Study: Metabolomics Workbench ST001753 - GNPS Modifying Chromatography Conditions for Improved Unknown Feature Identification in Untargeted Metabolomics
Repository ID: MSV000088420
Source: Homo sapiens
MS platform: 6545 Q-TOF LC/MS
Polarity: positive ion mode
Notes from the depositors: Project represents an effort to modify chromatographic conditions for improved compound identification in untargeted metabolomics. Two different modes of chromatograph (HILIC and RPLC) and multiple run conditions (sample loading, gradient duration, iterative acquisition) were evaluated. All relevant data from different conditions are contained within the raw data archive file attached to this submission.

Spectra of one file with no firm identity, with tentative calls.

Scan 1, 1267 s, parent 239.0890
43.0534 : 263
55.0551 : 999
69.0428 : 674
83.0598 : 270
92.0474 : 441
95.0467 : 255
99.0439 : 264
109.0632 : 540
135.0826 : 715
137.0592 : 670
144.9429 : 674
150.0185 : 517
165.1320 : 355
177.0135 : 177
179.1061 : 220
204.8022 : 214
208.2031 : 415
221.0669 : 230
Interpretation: Small ions: 55.0551 C4H7+, 43.0534 C3H7+. Formula: undetermined. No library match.

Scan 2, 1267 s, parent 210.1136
43.0183 : 355 = C2H3O+
55.9339 : 308
68.0495 : 561 = C4H6N+
70.0642 : 250 = C4H8N+
108.0791 : 205
121.0884 : 869
122.0964 : 999 = C8H12N+ (C3H4O3 lost)
125.0710 : 357
134.0958 : 391 = C9H12N+ (C2H4O3 lost)
146.0603 : 201 = C9H8NO+ (C2H8O2 lost)
152.0670 : 571
154.9865 : 270
161.9139 : 247
164.1063 : 820 = C10H14NO+ (CH2O2 lost)
166.0874 : 211
168.0995 : 611
178.0516 : 218
192.0417 : 189
Interpretation: Ion formula probably C11H16NO3+.

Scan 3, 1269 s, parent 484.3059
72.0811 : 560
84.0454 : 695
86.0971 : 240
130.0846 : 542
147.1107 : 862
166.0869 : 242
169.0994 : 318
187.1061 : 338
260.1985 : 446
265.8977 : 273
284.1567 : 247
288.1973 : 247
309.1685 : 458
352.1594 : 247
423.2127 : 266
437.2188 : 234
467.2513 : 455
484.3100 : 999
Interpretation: Small ions: 86.0971 C5H12N+, 84.0454 C4H6NO+, 72.0811 C4H10N+. Formula: undetermined. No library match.

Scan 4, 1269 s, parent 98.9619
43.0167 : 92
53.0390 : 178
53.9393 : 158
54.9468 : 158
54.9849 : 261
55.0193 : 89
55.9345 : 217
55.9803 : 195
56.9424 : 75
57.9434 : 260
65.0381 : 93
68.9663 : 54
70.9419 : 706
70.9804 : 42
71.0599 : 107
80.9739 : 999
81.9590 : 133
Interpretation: Reads as inorganic or metal-containing ion.

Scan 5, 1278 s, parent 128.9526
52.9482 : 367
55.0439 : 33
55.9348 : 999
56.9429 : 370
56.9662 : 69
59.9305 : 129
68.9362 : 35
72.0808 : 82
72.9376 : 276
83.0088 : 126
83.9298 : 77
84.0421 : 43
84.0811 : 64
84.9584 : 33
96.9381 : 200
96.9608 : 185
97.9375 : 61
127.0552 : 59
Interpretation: Reads as inorganic or metal-containing ion.

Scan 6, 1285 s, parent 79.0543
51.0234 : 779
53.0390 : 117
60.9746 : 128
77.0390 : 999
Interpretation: Ion formula probably C6H7+.

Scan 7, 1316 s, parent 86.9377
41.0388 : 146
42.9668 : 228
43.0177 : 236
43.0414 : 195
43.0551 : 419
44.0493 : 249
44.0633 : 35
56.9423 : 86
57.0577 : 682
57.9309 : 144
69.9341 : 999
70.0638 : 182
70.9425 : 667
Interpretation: Formula: undetermined. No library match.

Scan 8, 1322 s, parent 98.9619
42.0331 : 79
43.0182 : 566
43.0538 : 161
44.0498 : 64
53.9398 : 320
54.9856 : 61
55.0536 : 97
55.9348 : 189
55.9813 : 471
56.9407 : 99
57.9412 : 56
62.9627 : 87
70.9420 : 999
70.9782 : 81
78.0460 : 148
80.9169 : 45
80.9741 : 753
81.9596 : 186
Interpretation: Reads as inorganic or metal-containing ion.
